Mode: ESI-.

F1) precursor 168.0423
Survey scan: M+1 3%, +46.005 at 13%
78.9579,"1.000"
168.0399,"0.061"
Tentatively Demanyl phosphate, CN(C)CCOP(=O)(O)O (C4H12NO4P, [M-H]-). Class: Organic phosphoric acids and derivatives. Estimated probability 0.67. Retention 0.9 min. CE 40.
Candidates for C4H12NO4P [M-H]-, with the chance of each: Demanyl phosphate, CN(C)CCOP(=O)(O)O (0.67) | other (0.33)

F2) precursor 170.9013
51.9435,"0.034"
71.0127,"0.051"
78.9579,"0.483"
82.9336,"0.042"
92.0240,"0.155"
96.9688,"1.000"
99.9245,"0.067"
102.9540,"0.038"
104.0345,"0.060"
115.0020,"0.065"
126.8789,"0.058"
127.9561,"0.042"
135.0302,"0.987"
Likely inorganic or metal-containing ion. Estimated probability 0.80. The spectrum may be mixed. Retention 0.9 min. CE 40.

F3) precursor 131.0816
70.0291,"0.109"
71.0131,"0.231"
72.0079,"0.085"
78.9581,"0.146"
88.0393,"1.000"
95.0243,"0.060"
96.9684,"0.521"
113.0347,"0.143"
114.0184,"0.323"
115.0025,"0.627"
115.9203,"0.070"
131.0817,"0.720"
C5H11N2O2-; most likely C5H12N2O2 as [M-H]-. No structure assigned. The spectrum may be mixed. Retention 0.9 min. CE 40.

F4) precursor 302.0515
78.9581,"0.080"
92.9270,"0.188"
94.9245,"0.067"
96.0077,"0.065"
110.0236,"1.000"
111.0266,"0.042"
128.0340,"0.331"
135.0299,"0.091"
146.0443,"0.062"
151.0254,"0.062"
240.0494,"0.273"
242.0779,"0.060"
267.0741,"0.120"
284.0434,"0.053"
C11H12NO9-; most likely C11H13NO9 as [M-H]-. No structure assigned. Class: Carboxylic acids and derivatives. A better scan would help confirm this. Estimated probability 0.91. Retention 0.9 min. CE 40.
Candidates for C11H13NO9 [M-H]-, with the chance of each: O=C(O)CCC(C(=O)O)N1C(=O)CC(O)(CC(=O)O)C1=O (0.11) | O=C(O)C=C(CC(=O)NC(CCC(=O)O)C(=O)O)C(=O)O (in silico) (0.10) | other (0.79)

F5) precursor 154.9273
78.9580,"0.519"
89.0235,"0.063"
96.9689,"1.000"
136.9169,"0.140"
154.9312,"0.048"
Likely inorganic or metal-containing ion. Estimated probability 0.80. Retention 0.9 min. CE 40.

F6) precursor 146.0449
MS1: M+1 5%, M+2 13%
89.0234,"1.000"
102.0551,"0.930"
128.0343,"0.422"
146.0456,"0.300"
Losses from the precursor: H2O to 128.0343, CO2 to 102.0551. C5H8NO4-; most likely C5H9NO4 as [M-H]-. No structure assigned. Estimated probability 0.90. Retention 0.9 min. CE 40.
Candidates for C5H9NO4 [M-H]-, with the chance of each: glutamic acid, NC(CCC(=O)O)C(=O)O (0.39) | other (0.61)

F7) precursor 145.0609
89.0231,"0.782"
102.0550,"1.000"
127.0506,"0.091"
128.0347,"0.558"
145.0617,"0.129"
Losses from the precursor: NH3 to 128.0347, HNCO to 102.0550. C5H9N2O3-; most likely C5H10N2O3 as [M-H]-. No structure assigned. Estimated probability 0.87. Retention 0.9 min. CE 40.

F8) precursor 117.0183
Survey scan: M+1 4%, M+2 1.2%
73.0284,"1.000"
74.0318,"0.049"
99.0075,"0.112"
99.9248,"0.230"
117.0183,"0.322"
Losses from the precursor: H2O to 99.0075, CO2 to 73.0284. Retention 0.9 min. CE 40.

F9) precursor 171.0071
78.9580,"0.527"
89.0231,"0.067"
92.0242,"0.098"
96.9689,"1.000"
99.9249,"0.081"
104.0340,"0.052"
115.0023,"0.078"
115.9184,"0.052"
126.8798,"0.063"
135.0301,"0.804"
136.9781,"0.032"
Losses from the precursor: HCl to 135.0301. Best ion formula, uncertain: C5H4ClN4O-. This ion alone may not settle the call. Some main peaks are unassigned, so the spectrum may be mixed. The spectrum may be mixed. Retention 1.0 min. CE 40.

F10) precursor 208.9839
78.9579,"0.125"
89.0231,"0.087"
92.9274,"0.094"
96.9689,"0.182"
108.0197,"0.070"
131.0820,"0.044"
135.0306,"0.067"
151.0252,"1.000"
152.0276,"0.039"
No annotation. Retention 1.0 min. CE 40.

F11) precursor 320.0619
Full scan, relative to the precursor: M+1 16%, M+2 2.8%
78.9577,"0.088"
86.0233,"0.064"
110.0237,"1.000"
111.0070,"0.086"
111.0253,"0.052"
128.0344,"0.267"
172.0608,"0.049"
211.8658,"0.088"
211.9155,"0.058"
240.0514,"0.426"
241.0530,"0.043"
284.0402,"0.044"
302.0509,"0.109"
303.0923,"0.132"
No annotation. Retention 1.0 min. CE 40.

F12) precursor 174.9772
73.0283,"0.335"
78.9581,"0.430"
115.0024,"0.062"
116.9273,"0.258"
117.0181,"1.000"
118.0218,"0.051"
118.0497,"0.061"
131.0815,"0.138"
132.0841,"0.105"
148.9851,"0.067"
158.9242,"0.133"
Not annotated. Retention 1.0 min. CE 40.

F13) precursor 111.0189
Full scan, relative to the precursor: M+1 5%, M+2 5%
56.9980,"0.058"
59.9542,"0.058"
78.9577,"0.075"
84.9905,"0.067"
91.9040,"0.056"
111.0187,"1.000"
Likely inorganic or metal-containing ion. Estimated probability 0.65. Retention 1.0 min. CE 40.

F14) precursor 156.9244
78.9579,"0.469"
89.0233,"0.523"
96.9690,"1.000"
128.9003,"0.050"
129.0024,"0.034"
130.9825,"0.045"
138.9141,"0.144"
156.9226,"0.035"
Likely inorganic or metal-containing ion. Estimated probability 0.80. Retention 1.0 min. CE 40.

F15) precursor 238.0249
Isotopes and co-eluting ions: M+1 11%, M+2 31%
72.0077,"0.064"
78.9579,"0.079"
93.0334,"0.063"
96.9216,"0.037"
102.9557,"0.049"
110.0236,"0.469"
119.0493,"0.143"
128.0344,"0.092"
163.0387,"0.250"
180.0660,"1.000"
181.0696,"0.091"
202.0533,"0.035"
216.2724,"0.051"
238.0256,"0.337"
No annotation. Retention 1.0 min. CE 40.

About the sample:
Sample origin: Homo sapiens
Instrument: Thermo Q Exactive HF-X Orbitrap
Method: negative ion mode
Genotype: non-targeting control shRNA
Material: gastric cancer cells
Strain: SNU-668 Erastin-resistant
This injection: chromatography: Reversed phase; ACQUITY UPLC HSS T3 (100 x 2.1 mm, 1.8 µm); sample source: NC5
Title: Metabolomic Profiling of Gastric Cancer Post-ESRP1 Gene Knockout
